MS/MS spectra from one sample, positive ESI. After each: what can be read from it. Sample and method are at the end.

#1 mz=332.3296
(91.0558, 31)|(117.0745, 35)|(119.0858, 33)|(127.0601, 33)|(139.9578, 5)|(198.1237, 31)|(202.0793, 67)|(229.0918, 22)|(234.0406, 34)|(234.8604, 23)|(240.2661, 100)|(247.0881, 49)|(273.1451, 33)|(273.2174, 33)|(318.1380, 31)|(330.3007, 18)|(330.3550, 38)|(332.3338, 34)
[M]+ of C23H42N; probably Benzyl-dimethyl-tetradecylammonium, CCCCCCCCCCCCCC[N+](C)(C)Cc1ccccc1 or a near isomer. Some main peaks are unassigned, so the spectrum may be mixed. tR 7.8 min.

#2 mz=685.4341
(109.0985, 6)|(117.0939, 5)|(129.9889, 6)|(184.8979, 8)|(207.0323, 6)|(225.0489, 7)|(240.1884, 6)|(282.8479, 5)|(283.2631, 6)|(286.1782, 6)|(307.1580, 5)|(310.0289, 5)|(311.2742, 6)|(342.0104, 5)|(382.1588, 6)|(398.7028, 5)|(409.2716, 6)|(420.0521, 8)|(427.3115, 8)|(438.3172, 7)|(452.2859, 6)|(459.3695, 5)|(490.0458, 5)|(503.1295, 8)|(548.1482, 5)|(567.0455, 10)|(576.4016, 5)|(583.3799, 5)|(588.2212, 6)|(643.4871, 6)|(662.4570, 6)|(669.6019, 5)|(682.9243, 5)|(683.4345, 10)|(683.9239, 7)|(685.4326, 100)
Tentative composition C42H63NaO4P+. This ion alone may not settle the call. tR 7.8 min.

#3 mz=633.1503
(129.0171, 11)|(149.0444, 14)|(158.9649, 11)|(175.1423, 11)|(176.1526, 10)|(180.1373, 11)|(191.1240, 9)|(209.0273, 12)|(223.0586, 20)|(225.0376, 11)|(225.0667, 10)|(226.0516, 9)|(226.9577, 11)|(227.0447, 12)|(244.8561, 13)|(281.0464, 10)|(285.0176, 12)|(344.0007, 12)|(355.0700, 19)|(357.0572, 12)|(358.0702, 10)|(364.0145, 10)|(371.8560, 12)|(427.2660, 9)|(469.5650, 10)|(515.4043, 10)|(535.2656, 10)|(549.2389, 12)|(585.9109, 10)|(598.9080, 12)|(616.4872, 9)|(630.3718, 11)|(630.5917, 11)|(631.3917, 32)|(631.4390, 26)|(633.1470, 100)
Tentative composition C27H30NaO16+. This ion alone may not settle the call. tR 7.7 min.

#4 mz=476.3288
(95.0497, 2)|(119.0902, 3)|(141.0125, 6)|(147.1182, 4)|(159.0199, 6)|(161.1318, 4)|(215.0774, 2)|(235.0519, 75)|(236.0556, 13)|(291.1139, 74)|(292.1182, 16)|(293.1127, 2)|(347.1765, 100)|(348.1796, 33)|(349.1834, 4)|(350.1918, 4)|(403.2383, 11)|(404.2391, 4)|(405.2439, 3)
[M+NH4]+ of C28H43O3P; best candidate, uncertain: bis(2,4-ditert-butylphenyl) hydrogen phosphite, CC(C)(C)c1ccc(OP(O)Oc2ccc(C(C)(C)C)cc2C(C)(C)C)c(C(C)(C)C)c1. Class: Benzene and substituted derivatives. tR 8.1 min.
Annotated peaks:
  m/z 147.1182 C11H15+
  m/z 159.0199 C6H8O3P+
  m/z 291.1139 C16H20O3P+
  m/z 347.1765 C20H28O3P+
  m/z 403.2383 C24H36O3P+ (C4H11N lost)
Chance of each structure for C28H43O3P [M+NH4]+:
  bis(2,4-ditert-butylphenyl) hydrogen phosphite, CC(C)(C)c1ccc(OP(O)Oc2ccc(C(C)(C)C)cc2C(C)(C)C)c(C(C)(C)C)c1, p=0.56
  something else, p=0.44

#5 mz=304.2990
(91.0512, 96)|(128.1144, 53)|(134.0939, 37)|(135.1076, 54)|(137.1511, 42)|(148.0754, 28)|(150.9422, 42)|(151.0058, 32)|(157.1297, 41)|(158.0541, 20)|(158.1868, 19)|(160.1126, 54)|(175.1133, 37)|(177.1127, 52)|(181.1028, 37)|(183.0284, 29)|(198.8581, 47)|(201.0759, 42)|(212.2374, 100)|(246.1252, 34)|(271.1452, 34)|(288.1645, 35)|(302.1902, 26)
[M]+ of C21H38N; probably Benzododecinium, CCCCCCCCCCCC[N+](C)(C)Cc1ccccc1 or a near isomer. Some main peaks are unassigned, so the spectrum may be mixed. tR 7.8 min.

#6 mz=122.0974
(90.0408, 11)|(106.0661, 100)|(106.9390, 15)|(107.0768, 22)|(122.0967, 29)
[M+H]+ of C8H11N; best candidate, uncertain: N,N-Dimethylaniline, CN(C)c1ccccc1. A better scan would help confirm this. tR 7.9 min.
Annotated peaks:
  m/z 106.0661 C7H8N+ (CH4 lost)
  m/z 122.0967 precursor
Chance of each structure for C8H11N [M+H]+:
  N,N-Dimethylaniline, CN(C)c1ccccc1, p=0.63
  something else, p=0.37

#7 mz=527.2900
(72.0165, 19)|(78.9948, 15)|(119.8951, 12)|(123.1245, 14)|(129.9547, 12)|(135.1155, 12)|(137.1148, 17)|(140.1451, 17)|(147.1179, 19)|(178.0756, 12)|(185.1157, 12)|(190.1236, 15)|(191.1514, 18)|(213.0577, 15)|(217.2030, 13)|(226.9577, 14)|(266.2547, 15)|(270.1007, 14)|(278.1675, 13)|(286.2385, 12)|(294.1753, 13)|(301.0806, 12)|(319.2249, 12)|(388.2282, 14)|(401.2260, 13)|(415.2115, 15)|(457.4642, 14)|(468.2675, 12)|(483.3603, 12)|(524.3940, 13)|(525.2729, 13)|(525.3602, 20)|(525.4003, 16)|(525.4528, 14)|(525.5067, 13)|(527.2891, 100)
Tentative composition C29H45NaO5P+. This ion alone may not settle the call. tR 8.0 min.

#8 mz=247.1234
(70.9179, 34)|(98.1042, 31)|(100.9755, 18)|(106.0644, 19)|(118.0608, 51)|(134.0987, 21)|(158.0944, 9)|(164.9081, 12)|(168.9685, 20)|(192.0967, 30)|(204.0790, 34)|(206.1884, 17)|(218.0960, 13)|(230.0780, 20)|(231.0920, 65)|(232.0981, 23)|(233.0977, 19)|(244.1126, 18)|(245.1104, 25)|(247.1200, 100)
Likely formula C17H14N2 ([M+H]+, ion C17H15N2+). Some main peaks are unassigned, so the spectrum may be mixed. tR 7.9 min.

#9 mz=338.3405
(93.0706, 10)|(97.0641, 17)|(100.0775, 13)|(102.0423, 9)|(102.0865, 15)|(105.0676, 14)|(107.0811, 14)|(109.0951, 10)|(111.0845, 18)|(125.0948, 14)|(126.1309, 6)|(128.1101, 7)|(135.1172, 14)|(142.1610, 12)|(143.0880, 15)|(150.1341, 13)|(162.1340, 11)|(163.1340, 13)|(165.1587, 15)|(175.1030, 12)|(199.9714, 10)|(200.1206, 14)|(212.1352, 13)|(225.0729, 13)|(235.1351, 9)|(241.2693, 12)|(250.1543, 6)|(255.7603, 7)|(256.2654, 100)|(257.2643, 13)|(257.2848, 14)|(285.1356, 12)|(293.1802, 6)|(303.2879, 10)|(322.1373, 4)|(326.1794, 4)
Tentative composition C22H44NO+. Some main peaks are unassigned, so the spectrum may be mixed. tR 7.9 min.

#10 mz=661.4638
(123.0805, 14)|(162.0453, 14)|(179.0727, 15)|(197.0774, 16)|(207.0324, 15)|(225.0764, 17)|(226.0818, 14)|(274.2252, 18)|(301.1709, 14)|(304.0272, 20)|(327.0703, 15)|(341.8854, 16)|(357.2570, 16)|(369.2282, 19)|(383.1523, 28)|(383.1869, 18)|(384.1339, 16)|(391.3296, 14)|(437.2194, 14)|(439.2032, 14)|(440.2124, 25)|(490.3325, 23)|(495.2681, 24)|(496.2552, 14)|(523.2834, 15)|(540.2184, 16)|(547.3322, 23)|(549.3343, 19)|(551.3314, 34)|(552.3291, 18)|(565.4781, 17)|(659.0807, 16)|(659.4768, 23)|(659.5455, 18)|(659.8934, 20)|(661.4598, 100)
Tentative composition C37H66NaO8+. The call may need more than this one scan. Some main peaks are unassigned, so the spectrum may be mixed. tR 7.9 min.

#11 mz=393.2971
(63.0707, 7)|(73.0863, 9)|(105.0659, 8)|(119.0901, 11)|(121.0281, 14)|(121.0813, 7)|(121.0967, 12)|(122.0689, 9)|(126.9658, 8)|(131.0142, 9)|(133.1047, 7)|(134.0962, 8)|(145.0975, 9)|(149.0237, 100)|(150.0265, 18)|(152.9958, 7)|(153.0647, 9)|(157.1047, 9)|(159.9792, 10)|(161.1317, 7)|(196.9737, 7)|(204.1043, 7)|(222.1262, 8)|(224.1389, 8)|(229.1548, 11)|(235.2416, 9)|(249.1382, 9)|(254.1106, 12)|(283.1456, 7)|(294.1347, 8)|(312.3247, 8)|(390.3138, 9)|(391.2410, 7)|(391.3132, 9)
Tentative composition C22H42NaO4+. A better scan would help confirm this. tR 8.0 min.

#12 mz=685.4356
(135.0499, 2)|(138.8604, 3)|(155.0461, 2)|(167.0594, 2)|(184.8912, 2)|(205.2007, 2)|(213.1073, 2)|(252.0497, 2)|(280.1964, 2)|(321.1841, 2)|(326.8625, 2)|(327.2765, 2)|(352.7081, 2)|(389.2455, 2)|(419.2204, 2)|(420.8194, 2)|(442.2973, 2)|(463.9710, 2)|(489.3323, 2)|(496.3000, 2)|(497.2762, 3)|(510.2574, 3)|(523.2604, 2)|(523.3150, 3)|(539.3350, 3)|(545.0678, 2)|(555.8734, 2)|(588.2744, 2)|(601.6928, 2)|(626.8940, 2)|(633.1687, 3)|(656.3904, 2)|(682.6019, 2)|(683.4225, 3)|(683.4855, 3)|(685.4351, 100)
The ion is C42H63NaO4P+. This ion alone may not settle the call. tR 7.8 min.

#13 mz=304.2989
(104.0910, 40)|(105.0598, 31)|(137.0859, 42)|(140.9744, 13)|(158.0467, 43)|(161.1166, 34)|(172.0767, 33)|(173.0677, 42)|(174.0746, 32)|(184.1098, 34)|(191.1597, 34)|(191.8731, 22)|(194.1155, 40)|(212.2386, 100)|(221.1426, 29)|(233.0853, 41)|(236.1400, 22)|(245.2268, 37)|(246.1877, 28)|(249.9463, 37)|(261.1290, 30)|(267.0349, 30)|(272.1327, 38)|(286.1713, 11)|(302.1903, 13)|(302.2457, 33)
Tentative composition C21H38N+. Some main peaks are unassigned, so the spectrum may be mixed. tR 7.8 min.

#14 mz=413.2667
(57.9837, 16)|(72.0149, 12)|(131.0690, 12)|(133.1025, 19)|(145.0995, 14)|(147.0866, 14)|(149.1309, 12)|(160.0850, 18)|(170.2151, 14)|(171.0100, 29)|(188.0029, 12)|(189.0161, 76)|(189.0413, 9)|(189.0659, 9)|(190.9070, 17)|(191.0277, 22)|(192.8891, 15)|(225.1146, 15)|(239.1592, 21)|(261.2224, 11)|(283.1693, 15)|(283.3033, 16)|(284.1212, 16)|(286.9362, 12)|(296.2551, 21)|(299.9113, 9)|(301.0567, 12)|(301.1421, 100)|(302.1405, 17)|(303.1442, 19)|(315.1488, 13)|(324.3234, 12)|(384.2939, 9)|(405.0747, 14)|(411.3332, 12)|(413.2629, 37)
Tentatively Diisooctyl phthalate, CC(C)CCCCCOC(=O)c1ccccc1C(=O)OCCCCCC(C)C or a related isomer (C24H38O4, [M+Na]+). tR 8.0 min.

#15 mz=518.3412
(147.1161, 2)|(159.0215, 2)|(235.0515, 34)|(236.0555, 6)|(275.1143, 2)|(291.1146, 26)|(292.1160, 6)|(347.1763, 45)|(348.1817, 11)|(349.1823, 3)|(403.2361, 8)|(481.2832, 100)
Likely formula C30H45O4P ([M+NH4]+, ion C30H49NO4P+). tR 8.0 min.

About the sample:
Instrument: maXis
Sample: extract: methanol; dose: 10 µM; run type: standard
Title: NIH Pharmacologically Active Library
